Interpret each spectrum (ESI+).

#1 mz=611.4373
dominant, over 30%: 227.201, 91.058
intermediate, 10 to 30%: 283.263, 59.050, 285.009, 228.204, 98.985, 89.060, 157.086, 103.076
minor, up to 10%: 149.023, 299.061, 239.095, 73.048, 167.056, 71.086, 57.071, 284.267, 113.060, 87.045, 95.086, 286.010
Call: By mass alone: 113.060 C6H9O2+, 103.076 C5H11O2+, 89.060 C4H9O2+, 87.045 C4H7O2+, 71.086 C5H11+, 59.050 C3H7O+. Retention time: 1819 s.

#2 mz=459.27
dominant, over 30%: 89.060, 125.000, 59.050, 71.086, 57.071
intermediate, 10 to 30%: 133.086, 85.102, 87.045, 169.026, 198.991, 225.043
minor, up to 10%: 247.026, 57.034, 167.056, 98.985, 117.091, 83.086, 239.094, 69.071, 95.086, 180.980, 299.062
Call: By mass alone: 117.091 C6H13O2+, 95.086 C7H11+, 89.060 C4H9O2+, 87.045 C4H7O2+, 85.102 C6H13+, 83.086 C6H11+, 71.086 C5H11+, 69.071 C5H9+, 59.050 C3H7O+. Retention time: 1818 s.

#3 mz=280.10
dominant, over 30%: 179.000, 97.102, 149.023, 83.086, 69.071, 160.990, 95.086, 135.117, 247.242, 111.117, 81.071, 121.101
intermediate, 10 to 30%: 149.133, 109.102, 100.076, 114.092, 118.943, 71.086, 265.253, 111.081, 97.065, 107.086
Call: By mass alone: 121.101 C9H13+, 114.092 C6H12NO+, 111.117 C8H15+, 111.081 C7H11O+, 109.102 C8H13+, 107.086 C8H11+, 100.076 C5H10NO+, 97.102 C7H13+, 97.065 C6H9O+, 95.086 C7H11+, 83.086 C6H11+, 81.071 C6H9+, 71.086 C5H11+, 69.071 C5H9+. Retention time: 1817 s.

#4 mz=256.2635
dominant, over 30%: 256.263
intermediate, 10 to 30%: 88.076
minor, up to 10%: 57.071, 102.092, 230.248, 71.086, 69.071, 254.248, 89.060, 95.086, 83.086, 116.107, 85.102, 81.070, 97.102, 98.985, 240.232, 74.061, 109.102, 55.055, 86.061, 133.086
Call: By mass alone: 116.107 C6H14NO+, 102.092 C5H12NO+, 97.102 C7H13+, 88.076 C4H10NO+, 86.061 C4H8NO+, 85.102 C6H13+, 83.086 C6H11+, 74.061 C3H8NO+, 71.086 C5H11+, 69.071 C5H9+. Retention time: 1818 s.

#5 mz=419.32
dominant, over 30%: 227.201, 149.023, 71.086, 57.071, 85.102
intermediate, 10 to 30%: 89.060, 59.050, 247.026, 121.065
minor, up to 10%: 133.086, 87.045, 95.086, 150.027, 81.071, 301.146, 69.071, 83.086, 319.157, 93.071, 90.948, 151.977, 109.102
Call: By mass alone: 121.065 C8H9O+, 95.086 C7H11+, 89.060 C4H9O2+, 87.045 C4H7O2+, 85.102 C6H13+, 83.086 C6H11+, 81.071 C6H9+, 71.086 C5H11+, 69.071 C5H9+. Retention time: 1820 s.

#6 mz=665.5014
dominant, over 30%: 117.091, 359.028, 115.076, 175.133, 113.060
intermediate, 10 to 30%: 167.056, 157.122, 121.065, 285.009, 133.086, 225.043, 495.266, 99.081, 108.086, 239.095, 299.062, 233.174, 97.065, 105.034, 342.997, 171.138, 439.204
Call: By mass alone: 121.065 C8H9O+, 117.091 C6H13O2+, 115.076 C6H11O2+, 113.060 C6H9O2+, 99.081 C6H11O+, 97.065 C6H9O+. Retention time: 1816 s.

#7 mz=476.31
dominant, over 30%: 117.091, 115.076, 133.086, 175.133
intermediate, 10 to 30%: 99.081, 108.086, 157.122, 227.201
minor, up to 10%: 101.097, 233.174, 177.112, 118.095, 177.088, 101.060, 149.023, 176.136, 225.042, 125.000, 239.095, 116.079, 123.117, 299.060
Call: By mass alone: 117.091 C6H13O2+, 115.076 C6H11O2+, 101.097 C6H13O+, 101.060 C5H9O2+, 99.081 C6H11O+. Retention time: 1817 s.

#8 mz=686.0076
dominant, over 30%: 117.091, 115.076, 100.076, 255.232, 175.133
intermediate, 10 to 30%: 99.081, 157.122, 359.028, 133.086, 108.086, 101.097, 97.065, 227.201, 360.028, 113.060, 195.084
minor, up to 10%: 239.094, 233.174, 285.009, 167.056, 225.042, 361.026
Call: By mass alone: 117.091 C6H13O2+, 115.076 C6H11O2+, 113.060 C6H9O2+, 101.097 C6H13O+, 100.076 C5H10NO+, 99.081 C6H11O+, 97.065 C6H9O+. Retention time: 1815 s.

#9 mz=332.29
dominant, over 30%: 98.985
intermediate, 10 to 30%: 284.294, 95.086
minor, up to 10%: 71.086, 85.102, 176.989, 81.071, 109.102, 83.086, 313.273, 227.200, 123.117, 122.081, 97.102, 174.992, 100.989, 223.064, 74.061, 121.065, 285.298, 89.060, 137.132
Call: By mass alone: 109.102 C8H13+, 95.086 C7H11+, 85.102 C6H13+, 83.086 C6H11+, 81.071 C6H9+, 71.086 C5H11+. Retention time: 1818 s.

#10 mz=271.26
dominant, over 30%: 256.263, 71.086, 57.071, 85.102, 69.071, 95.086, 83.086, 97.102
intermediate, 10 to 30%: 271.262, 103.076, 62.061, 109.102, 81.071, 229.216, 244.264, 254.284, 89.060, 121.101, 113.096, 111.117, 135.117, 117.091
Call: By mass alone: 71.086 C5H11+, 69.071 C5H9+, 62.061 C2H8NO+. Retention time: 1818 s.

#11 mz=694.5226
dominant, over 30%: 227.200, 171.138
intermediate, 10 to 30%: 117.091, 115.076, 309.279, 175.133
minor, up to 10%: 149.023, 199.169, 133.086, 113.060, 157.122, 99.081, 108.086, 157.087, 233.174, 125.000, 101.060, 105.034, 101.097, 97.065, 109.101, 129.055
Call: By mass alone: 117.091 C6H13O2+, 115.076 C6H11O2+, 113.060 C6H9O2+, 99.081 C6H11O+. Retention time: 1816 s.

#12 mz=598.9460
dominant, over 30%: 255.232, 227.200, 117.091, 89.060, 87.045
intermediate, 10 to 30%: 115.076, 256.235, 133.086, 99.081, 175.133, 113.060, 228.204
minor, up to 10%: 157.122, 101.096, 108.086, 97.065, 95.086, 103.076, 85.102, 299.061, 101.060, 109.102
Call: By mass alone: 117.091 C6H13O2+, 115.076 C6H11O2+, 113.060 C6H9O2+, 103.076 C5H11O2+, 101.096 C6H13O+, 99.081 C6H11O+, 97.065 C6H9O+, 95.086 C7H11+, 89.060 C4H9O2+, 87.045 C4H7O2+. Retention time: 1816 s.

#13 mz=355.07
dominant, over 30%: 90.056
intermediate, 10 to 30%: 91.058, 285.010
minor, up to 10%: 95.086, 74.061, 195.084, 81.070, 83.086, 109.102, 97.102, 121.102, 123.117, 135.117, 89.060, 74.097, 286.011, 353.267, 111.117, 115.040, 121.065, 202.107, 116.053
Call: By mass alone: 109.102 C8H13+, 95.086 C7H11+, 90.056 C3H8NO2+, 83.086 C6H11+, 81.070 C6H9+, 74.061 C3H8NO+. Retention time: 1819 s.

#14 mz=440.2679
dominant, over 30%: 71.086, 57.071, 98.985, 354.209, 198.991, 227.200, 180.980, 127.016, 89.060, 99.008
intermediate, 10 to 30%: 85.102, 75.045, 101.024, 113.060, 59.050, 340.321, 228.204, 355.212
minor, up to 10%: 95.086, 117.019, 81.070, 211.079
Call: By mass alone: 113.060 C6H9O2+, 101.024 C4H5O3+, 99.008 C4H3O3+, 95.086 C7H11+, 89.060 C4H9O2+, 85.102 C6H13+, 81.070 C6H9+, 75.045 C3H7O2+, 71.086 C5H11+, 59.050 C3H7O+. Retention time: 1822 s.

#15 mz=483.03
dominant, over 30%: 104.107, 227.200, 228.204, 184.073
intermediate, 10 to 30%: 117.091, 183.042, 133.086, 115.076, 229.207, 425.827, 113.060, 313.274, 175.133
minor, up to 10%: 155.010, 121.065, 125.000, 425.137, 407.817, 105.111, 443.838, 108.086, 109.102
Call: By mass alone: 121.065 C8H9O+, 117.091 C6H13O2+, 115.076 C6H11O2+, 113.060 C6H9O2+, 104.107 C5H14NO+. Retention time: 1821 s.

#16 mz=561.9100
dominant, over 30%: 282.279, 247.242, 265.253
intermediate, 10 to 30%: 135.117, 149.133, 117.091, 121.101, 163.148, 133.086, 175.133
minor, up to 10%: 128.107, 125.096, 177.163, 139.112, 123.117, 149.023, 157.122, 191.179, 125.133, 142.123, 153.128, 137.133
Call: By mass alone: 153.128 C10H17O+, 137.133 C10H17+, 128.107 C7H14NO+, 125.133 C9H17+, 125.096 C8H13O+, 123.117 C9H15+, 121.101 C9H13+, 117.091 C6H13O2+. Retention time: 1822 s.

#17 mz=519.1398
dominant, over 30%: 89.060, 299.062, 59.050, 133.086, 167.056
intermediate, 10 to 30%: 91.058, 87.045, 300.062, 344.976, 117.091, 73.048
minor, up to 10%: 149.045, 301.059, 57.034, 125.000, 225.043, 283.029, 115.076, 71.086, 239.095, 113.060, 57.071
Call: Likely siloxane background ion. Estimated probability 0.95. Retention time: 1822 s.

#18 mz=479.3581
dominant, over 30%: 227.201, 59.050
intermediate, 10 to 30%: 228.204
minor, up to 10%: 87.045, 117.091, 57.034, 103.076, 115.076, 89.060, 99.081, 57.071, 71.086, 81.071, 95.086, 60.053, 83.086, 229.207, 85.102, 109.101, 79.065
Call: By mass alone: 117.091 C6H13O2+, 87.045 C4H7O2+, 59.050 C3H7O+. Retention time: 1817 s.

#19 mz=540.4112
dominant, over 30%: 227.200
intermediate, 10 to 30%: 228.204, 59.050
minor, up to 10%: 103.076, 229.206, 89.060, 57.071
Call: By mass alone: 103.076 C5H11O2+, 59.050 C3H7O+. Retention time: 1822 s.

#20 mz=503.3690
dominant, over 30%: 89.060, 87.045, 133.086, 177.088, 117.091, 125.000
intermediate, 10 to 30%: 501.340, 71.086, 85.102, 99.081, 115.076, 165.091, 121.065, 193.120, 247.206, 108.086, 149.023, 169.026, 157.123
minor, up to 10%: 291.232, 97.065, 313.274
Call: By mass alone: 169.026 C6H5N2O4+, 117.091 C6H13O2+, 115.076 C6H11O2+, 99.081 C6H11O+, 97.065 C6H9O+, 89.060 C4H9O2+, 87.045 C4H7O2+, 85.102 C6H13+, 71.086 C5H11+. Retention time: 1823 s.

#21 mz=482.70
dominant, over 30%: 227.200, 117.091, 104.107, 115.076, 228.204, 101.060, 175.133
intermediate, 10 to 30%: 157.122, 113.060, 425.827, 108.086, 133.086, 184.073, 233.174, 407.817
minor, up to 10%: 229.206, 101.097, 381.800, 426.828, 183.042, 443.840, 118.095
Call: By mass alone: 117.091 C6H13O2+, 115.076 C6H11O2+, 113.060 C6H9O2+, 104.107 C5H14NO+, 101.097 C6H13O+, 101.060 C5H9O2+. Retention time: 1821 s.

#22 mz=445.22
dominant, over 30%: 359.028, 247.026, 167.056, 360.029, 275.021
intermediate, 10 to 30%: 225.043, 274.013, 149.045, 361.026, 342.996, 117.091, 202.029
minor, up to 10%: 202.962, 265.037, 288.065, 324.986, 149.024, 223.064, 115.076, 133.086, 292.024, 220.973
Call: By mass alone: 117.091 C6H13O2+, 115.076 C6H11O2+. Retention time: 1820 s.

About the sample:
Organism or sample type: Theonella swinhoei
Acquired on: Q Exactive
Sample metadata: strain: yellow chemotype; material: whole sponge
Data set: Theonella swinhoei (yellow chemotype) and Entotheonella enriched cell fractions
